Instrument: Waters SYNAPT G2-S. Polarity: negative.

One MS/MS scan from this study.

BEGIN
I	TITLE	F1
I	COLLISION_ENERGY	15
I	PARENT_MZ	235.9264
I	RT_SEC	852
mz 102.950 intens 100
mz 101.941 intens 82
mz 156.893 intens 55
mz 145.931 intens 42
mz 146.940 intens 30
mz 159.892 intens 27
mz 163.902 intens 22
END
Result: Reads as inorganic or metal-containing ion. This scan alone may not settle the call.
